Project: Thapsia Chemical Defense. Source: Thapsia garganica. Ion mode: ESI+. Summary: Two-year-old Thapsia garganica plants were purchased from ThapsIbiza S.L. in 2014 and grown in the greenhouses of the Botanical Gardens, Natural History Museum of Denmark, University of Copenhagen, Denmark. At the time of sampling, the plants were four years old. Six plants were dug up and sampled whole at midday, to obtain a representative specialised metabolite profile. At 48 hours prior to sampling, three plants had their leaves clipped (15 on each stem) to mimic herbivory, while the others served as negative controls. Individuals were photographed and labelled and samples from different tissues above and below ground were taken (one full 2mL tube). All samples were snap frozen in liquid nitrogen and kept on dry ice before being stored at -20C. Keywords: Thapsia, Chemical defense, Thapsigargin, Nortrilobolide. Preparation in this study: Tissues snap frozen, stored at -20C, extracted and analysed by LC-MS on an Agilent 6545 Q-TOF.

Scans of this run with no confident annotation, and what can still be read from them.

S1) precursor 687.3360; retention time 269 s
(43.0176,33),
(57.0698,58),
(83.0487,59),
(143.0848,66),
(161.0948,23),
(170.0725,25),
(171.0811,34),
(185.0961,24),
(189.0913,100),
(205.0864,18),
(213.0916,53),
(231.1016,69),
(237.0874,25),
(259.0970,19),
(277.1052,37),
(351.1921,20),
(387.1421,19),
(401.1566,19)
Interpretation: Tentative composition C35H52NaO12+. A better scan would help confirm this.
Assigned peaks: 43.0176: C2H3O+ | 57.0698: C4H9+ | 83.0487: C5H7O+ | 143.0848: C11H11+ | 161.0948: C11H13O+ | 170.0725: C12H10O+• | 171.0811: C12H11O+ | 185.0961: C13H13O+ | 189.0913: C12H13O2+ | 205.0864: C12H13O3+ | 213.0916: C14H13O2+ | 231.1016: C14H15O3+ | 237.0874: C14H14NaO2+ | 259.0970: C15H15O4+ | 351.1921: C21H28NaO3+

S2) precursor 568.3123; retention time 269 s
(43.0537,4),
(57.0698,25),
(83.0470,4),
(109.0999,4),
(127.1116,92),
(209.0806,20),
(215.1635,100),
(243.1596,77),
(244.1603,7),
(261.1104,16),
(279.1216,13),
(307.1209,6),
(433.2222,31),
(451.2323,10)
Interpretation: C29H46NO10+; most likely C29H42O10 as [M+NH4]+. No structure assigned.
Possible structures for C29H42O10 [M+NH4]+ (probability): Neohelmanthicin B, CC=C(C)C(=O)OC(c1cc(OC)c2c(c1)OCO2)C(C)OC(=O)C(C)(O)C(C)OC(=O)CCCCCCC: 0.43 | not listed: 0.57
Assigned peaks: 43.0537: C3H7+ | 57.0698: C4H9+ | 109.0999: C8H13+ | 127.1116: C8H15O+ | 209.0806: C11H13O4+ | 215.1635: C12H23O3+ | 243.1596: C13H23O4+ | 261.1104: C15H17O4+ | 279.1216: C15H19O5+ | 433.2222: C24H33O7+ | 451.2323: C24H35O8+

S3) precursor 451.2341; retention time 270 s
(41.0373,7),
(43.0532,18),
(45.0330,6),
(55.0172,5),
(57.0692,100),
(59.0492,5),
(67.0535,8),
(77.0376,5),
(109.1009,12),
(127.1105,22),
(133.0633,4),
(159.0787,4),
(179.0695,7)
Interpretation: By mass alone: 109.1009 C8H13+, 67.0535 C5H7+, 57.0692 C4H9+, 45.0330 C2H5O+, 43.0532 C3H7+. Ranked ion formulas (unconfirmed): C24H35O8+ (score 0.49, explains 85%); C25H31N4O4+ (score 0.18, explains 93%). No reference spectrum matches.

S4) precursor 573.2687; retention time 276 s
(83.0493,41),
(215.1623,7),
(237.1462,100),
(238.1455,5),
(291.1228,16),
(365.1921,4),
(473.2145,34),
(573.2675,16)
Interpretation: Likely Neohelmanthicin B, CC=C(C)C(=O)OC(c1cc(OC)c2c(c1)OCO2)C(C)OC(=O)C(C)(O)C(C)OC(=O)CCCCCCC (C29H42O10, [M+Na]+).
Possible structures for C29H42O10 [M+Na]+ (probability): Neohelmanthicin B, CC=C(C)C(=O)OC(c1cc(OC)c2c(c1)OCO2)C(C)OC(=O)C(C)(O)C(C)OC(=O)CCCCCCC: 0.70 | not listed: 0.30
Assigned peaks: 83.0493: C5H7O+ from *C(=O)C(C)=CC | 215.1623: C12H23O3+ from *C(C)(O)C(C)OC(=O)CCCCCCC | 237.1462: C12H22NaO3+ | 291.1228: C16H19O5+ from *C(C)C(OC(=O)C(C)=CC)c1cc(OC)c2c(c1)OCO2 | 365.1921: C18H30NaO6+ | 573.2675: C29H42NaO10+ precursor

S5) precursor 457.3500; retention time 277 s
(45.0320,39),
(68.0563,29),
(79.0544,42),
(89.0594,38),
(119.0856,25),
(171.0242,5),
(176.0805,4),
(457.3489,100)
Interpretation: C24H50NaO6+; most likely C24H50O6 as [M+Na]+. No structure assigned. This ion alone may not settle the call.
Assigned peaks: 79.0544: C6H7+ | 119.0856: C9H11+ | 457.3489: C24H50NaO6+ precursor

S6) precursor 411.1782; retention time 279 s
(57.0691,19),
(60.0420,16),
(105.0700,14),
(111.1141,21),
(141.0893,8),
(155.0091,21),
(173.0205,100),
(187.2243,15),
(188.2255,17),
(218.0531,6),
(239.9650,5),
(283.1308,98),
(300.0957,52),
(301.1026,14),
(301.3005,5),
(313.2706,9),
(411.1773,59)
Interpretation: Tentative composition C22H28NaO6+. A better scan would help confirm this.
Assigned peaks: 57.0691: C4H9+ | 105.0700: C8H9+ | 141.0893: C6H14NaO2+ | 173.0205: C8H6NaO3+ | 300.0957: C15H17NaO5+• | 301.1026: C15H18NaO5+ | 411.1773: C22H28NaO6+ precursor

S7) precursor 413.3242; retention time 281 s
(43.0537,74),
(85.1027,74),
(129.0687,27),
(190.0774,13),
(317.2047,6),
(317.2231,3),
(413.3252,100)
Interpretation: Tentative composition C22H46NaO5+. A better scan would help confirm this.

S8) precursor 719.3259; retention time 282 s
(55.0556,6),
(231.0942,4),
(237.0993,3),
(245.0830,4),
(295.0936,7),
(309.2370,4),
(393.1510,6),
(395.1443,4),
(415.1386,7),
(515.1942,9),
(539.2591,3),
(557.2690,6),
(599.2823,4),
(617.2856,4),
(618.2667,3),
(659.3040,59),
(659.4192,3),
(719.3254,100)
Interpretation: Tentative composition C35H52NaO14+.
Assigned peaks: 295.0936: C16H16NaO4+ | 539.2591: C29H40NaO8+ | 557.2690: C29H42NaO9+ | 719.3254: C35H52NaO14+ precursor

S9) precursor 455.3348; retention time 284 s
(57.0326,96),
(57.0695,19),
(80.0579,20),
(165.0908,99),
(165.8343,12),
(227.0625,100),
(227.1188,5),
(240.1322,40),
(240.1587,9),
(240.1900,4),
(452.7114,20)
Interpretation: By mass alone: 57.0695 C4H9+, 57.0326 C3H5O+. No confident formula. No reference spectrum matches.

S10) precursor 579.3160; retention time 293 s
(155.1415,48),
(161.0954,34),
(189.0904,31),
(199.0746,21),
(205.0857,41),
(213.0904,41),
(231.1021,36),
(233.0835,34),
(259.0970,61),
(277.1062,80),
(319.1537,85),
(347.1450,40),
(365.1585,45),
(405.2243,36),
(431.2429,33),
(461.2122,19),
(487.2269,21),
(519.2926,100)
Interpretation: C31H47O10+; most likely C31H46O10 as [M+H]+. No structure assigned.
Assigned peaks: 161.0954: C11H13O+ | 189.0904: C12H13O2+ | 199.0746: C13H11O2+ | 205.0857: C12H13O3+ | 213.0904: C14H13O2+ | 231.1021: C14H15O3+ | 259.0970: C15H15O4+ | 277.1062: C15H17O5+ | 319.1537: C18H23O5+ | 365.1585: C19H25O7+ | 405.2243: C23H33O6+ | 431.2429: C25H35O6+ | 519.2926: C29H43O8+ loss of C2H4O2

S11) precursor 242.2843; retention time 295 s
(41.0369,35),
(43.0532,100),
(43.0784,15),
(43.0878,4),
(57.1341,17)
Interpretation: Ion formula C16H36N+; adduct and structure open. Likely class: Organonitrogen compounds.
Assigned peaks: 43.0532: C3H7+

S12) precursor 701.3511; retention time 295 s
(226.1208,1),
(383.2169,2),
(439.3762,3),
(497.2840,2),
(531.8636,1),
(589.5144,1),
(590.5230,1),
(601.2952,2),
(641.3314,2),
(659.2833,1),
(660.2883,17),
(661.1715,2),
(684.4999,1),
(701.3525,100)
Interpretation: Tentative composition C36H54NaO12+.

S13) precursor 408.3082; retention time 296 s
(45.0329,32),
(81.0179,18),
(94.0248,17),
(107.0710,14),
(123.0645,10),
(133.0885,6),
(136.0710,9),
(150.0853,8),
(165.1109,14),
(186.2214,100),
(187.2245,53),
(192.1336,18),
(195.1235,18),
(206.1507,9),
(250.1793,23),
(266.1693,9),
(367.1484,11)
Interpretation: By mass alone: 107.0710 C4H11O3+, 45.0329 C2H5O+. No confident formula. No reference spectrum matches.

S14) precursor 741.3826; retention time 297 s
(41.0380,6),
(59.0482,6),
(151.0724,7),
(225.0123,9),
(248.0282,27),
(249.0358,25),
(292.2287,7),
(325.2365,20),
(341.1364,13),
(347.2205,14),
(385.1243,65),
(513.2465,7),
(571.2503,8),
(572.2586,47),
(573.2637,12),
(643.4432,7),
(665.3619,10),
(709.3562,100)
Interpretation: Tentative composition C39H58NaO12+.
Assigned peaks: 41.0380: C3H5+ | 59.0482: C3H7O+ | 151.0724: C7H12NaO2+ | 248.0282: C10H9NaO6+• | 249.0358: C10H10NaO6+ | 665.3619: C37H54NaO9+ loss of C2H4O3 | 709.3562: C38H54NaO11+ loss of CH4O

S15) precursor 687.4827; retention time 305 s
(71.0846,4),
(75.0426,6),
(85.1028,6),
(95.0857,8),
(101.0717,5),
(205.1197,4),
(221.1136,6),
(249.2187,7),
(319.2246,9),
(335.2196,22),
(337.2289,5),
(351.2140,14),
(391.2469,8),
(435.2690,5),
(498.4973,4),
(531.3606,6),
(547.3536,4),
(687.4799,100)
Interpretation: By mass alone: 101.0717 C4H9N2O+, 95.0857 C7H11+, 71.0846 C5H11+. No confident formula. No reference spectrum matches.

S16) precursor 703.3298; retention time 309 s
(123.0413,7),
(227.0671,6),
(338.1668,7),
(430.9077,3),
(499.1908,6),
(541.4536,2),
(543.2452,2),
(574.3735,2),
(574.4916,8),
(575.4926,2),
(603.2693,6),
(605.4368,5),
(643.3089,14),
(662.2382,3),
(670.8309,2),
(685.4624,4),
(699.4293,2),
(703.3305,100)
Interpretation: Tentative composition C35H52NaO13+.
Assigned peaks: 123.0413: C5H8NaO2+ | 227.0671: C12H12NaO3+ | 338.1668: C25H22O+• | 499.1908: C25H32NaO9+ | 543.2452: C26H39O12+ | 643.3089: C33H48NaO11+ loss of C2H4O2 | 703.3305: C35H52NaO13+ precursor

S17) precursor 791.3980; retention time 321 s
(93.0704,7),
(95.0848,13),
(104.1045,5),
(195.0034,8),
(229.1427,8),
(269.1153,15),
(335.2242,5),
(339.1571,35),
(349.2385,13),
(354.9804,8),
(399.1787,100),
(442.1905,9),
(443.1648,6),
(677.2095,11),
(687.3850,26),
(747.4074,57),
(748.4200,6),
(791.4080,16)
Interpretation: Losses from the precursor: CO2 to 747.4074. By mass alone: 95.0848 C7H11+, 93.0704 C7H9+. No confident formula. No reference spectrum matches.

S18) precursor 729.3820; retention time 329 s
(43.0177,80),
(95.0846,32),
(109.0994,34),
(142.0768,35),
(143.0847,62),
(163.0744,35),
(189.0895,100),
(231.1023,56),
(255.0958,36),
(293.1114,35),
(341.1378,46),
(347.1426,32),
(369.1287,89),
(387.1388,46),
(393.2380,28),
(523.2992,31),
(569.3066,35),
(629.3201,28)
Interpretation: Tentative composition C38H58NaO12+. A better scan would help confirm this.
Assigned peaks: 43.0177: C2H3O+ | 95.0846: C7H11+ | 142.0768: C11H10+• | 143.0847: C11H11+ | 163.0744: C10H11O2+ | 231.1023: C14H15O3+ | 341.1378: C20H21O5+ | 347.1426: C26H19O+ | 393.2380: C24H34NaO3+ | 523.2992: C30H44NaO6+

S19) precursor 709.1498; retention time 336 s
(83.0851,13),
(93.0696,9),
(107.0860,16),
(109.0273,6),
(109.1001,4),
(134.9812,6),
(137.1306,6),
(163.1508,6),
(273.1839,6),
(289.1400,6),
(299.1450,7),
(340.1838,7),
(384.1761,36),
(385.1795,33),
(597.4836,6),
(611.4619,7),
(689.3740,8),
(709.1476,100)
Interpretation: By mass alone: 107.0860 C8H11+, 93.0696 C7H9+, 83.0851 C6H11+. Ranked ion formulas (unconfirmed): C31H30N2NaO16+ (score 0.10, explains 71%). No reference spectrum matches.

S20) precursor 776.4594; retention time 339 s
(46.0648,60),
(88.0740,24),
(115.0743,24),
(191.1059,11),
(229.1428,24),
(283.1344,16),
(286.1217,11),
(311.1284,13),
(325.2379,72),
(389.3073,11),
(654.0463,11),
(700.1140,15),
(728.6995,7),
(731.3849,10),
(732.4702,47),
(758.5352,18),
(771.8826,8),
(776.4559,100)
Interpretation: Losses from the precursor: CO2 to 732.4702. By mass alone: 46.0648 C2H8N+. No confident formula. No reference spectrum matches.

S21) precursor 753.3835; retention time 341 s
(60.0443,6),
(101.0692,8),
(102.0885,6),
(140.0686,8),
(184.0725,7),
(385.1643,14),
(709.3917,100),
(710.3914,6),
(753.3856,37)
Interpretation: Losses from the precursor: CO2 to 709.3917. By mass alone: 60.0443 C2H6NO+. No confident formula. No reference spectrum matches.

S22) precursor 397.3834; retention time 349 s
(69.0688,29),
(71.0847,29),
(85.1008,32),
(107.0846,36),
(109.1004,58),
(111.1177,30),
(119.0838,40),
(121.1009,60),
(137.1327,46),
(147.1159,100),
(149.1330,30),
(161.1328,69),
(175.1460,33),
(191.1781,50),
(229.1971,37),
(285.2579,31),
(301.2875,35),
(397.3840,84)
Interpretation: Tentative composition C29H49+.
Assigned peaks: 69.0688: C5H9+ | 71.0847: C5H11+ | 85.1008: C6H13+ | 107.0846: C8H11+ | 109.1004: C8H13+ | 111.1177: C8H15+ | 121.1009: C9H13+ | 137.1327: C10H17+ | 147.1159: C11H15+ | 149.1330: C11H17+ | 161.1328: C12H17+ | 191.1781: C14H23+ | 285.2579: C21H33+ | 301.2875: C22H37+ loss of C7H12 | 397.3840: C29H49+ precursor

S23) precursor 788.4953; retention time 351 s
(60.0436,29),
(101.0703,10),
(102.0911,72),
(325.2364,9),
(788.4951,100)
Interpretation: By mass alone: 101.0703 C4H9N2O+, 60.0436 C2H6NO+. No confident formula. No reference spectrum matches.

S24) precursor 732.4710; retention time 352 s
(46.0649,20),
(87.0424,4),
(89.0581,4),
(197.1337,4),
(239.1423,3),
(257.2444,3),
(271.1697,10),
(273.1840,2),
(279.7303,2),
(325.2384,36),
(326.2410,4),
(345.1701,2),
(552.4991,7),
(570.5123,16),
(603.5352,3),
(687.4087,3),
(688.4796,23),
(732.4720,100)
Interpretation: Losses from the precursor: CO2 to 688.4796. By mass alone: 46.0649 C2H8N+. No confident formula. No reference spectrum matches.

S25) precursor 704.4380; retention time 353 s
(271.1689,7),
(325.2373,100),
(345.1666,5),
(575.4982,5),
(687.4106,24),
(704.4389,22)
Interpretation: Losses from the precursor: NH3 to 687.4106. Ranked ion formulas (unconfirmed): C39H62NO10+ (score 0.55, explains 70%). The first would be C39H58O10 as [M+NH4]+. If C39H62NO10+: fragments: 687.4106 C39H59O10+, 345.1666 C20H25O5+, 325.2373 C19H33O4+, 271.1689 C18H23O2+. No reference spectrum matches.
